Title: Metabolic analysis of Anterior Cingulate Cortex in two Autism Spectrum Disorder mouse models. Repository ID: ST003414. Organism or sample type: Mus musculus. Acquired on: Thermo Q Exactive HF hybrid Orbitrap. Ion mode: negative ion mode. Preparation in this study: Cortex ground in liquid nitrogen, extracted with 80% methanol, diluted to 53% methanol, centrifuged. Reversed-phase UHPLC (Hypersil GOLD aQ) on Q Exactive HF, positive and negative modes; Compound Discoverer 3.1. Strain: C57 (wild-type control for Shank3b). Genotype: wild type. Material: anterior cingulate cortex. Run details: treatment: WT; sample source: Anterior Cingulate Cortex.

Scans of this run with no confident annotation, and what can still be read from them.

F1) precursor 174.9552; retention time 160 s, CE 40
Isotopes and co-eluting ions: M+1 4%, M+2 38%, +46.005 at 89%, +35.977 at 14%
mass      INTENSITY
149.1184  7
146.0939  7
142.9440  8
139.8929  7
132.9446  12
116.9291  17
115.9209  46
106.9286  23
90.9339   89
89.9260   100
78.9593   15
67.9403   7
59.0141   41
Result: Reads as inorganic or metal-containing ion. Estimated probability 0.80.

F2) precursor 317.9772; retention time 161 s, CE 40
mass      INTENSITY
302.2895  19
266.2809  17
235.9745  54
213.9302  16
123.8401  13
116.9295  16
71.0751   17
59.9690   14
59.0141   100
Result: Probably not a sample metabolite as such: salt cluster ion, C6H11NO8PNaK-. Estimated probability 0.83.

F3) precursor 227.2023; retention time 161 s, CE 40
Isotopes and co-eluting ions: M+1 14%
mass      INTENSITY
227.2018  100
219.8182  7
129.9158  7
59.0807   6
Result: Composition C14H27O2-; not identified further.

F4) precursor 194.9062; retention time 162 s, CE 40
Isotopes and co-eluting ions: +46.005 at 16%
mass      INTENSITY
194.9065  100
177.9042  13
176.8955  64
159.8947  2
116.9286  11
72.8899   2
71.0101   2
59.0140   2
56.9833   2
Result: Reads as inorganic or metal-containing ion. Estimated probability 0.80.

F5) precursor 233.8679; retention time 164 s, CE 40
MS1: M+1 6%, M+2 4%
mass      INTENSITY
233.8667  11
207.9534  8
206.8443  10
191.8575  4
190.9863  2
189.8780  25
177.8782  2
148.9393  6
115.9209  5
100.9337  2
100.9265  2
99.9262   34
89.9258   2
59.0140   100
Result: Reads as inorganic or metal-containing ion. Estimated probability 0.80.

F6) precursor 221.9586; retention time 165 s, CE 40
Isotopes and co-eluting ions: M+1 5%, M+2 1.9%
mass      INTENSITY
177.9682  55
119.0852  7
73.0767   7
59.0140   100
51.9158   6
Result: Neutral losses: CO2 to 177.9682.

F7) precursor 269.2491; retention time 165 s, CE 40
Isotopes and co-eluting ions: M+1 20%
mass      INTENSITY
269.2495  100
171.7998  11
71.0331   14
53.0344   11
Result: Composition C17H33O2-; not identified further.

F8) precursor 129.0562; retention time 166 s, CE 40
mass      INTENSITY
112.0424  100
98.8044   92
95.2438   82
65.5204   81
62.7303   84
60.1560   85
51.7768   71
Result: Composition C6H9O3-; not identified further. A better scan would help confirm this. Some main peaks are unassigned, so the spectrum may be mixed.

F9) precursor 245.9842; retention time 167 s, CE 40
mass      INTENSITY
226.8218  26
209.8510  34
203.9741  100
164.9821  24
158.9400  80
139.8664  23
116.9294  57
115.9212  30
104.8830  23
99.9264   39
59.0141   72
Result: Reads as inorganic or metal-containing ion. Estimated probability 0.80.

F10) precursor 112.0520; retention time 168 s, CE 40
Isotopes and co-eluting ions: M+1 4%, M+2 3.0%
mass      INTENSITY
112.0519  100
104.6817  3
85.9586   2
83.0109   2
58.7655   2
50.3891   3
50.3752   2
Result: Tentative composition C4H6N3O-. A better scan would help confirm this.

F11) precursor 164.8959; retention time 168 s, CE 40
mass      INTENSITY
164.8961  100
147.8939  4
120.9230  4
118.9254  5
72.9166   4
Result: Reads as inorganic or metal-containing ion. Estimated probability 0.65.

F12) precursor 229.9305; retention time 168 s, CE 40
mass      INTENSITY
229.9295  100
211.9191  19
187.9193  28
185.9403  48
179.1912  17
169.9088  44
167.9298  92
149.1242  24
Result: Reads as inorganic or metal-containing ion. Estimated probability 0.80.

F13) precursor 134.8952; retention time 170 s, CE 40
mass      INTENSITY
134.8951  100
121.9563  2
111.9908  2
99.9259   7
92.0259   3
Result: Reads as inorganic or metal-containing ion. A better scan would help confirm this. Estimated probability 0.68.

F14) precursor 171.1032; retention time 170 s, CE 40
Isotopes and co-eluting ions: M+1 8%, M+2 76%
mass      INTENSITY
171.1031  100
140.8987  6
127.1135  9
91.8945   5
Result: Composition C9H15O3-; not identified further.

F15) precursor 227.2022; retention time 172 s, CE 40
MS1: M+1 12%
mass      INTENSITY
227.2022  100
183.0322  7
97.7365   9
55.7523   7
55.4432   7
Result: Tentative composition C14H27O2-. A better scan would help confirm this.
